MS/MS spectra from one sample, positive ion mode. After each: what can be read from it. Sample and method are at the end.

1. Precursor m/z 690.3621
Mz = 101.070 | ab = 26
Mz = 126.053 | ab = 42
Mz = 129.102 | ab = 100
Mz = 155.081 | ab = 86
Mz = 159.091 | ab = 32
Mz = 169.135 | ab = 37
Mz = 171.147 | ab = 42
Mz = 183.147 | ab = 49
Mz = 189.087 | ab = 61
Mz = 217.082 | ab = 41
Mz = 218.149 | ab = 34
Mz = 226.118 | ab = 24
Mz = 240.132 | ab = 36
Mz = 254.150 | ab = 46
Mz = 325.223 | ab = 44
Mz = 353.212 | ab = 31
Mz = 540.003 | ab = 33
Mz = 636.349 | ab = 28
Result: Fragments with one fitting formula: 101.070 C4H9N2O+. Formula: undetermined. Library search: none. RT 4.0 min.

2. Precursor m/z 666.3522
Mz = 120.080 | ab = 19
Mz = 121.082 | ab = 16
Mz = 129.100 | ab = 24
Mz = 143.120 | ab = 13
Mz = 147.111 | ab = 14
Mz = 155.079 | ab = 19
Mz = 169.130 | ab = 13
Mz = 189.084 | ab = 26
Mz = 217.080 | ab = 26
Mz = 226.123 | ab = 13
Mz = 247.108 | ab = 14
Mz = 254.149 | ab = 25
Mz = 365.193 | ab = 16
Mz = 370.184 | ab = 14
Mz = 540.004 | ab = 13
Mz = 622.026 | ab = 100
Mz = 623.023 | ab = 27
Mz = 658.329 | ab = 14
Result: Best ion formula, uncertain: C31H49N6O10+. The selected precursor is its M+1 isotope peak. RT 3.9 min.

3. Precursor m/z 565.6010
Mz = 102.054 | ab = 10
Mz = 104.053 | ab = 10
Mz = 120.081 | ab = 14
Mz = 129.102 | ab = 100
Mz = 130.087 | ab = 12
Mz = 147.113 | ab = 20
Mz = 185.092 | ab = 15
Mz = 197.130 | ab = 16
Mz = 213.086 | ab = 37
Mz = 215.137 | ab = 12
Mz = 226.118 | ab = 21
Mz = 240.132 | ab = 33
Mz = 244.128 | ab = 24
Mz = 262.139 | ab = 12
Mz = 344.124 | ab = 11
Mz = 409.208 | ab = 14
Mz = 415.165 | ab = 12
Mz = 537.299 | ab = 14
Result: Fragments with one fitting formula: 130.087 C6H12NO2+, 102.054 C4H8NO2+. Formula: undetermined. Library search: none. RT 3.9 min.

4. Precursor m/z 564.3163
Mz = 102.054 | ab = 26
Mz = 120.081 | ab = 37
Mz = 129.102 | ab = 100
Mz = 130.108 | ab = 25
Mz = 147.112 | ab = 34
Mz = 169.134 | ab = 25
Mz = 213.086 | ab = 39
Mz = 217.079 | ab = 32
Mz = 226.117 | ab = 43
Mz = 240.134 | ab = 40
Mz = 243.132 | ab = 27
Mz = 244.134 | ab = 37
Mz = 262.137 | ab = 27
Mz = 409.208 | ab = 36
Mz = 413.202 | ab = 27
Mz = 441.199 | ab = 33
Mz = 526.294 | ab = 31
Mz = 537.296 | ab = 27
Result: Fragments with one fitting formula: 102.054 C4H8NO2+. Formula: undetermined. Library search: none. RT 3.9 min.

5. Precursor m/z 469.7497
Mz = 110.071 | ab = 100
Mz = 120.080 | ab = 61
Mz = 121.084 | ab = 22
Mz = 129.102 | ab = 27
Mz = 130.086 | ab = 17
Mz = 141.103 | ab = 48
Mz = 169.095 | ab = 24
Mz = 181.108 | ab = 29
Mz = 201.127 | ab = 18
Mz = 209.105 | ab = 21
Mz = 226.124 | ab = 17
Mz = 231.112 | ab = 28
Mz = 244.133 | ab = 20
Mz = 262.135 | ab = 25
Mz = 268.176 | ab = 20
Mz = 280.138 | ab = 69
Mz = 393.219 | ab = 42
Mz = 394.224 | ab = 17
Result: Fragments with one fitting formula: 141.103 C7H13N2O+. Formula: undetermined. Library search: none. RT 4.0 min.

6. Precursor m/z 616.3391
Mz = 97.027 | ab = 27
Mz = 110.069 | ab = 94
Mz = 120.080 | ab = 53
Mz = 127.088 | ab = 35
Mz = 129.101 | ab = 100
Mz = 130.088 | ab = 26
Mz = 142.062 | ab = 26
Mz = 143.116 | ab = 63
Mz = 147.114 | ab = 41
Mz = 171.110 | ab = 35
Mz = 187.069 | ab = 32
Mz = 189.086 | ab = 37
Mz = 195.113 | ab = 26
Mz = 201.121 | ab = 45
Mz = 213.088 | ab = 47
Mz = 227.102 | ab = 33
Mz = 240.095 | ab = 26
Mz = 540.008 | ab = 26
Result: C27H47N6O10+; most likely C27H46N6O10 as [M+H]+. No structure assigned. The selected precursor is its M+1 isotope peak. RT 4.0 min.

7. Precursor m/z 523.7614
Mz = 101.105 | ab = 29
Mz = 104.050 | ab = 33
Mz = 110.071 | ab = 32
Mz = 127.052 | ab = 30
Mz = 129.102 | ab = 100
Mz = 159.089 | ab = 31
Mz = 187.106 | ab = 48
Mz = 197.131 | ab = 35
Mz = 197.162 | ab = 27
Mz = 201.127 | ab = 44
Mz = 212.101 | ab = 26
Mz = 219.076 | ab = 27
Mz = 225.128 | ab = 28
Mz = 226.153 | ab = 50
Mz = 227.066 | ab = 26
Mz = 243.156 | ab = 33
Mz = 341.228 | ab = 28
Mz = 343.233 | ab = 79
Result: Fragments with one fitting formula: 104.050 C7H6N+. Formula: undetermined. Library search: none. RT 4.0 min.

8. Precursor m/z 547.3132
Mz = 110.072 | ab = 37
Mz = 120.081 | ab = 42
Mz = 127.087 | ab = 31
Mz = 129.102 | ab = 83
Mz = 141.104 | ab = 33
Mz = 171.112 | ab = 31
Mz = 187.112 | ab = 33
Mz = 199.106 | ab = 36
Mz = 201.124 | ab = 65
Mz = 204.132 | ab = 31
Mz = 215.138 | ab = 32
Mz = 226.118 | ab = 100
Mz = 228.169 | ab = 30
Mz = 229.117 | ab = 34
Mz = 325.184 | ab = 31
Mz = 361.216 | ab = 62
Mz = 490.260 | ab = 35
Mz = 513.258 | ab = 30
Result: Formula: undetermined. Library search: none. RT 3.9 min.

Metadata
Species: Homo sapiens
Mass spectrometer: maXis
Material: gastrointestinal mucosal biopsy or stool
Method: aqueous extract, maXis
Study: Human dataset
Repository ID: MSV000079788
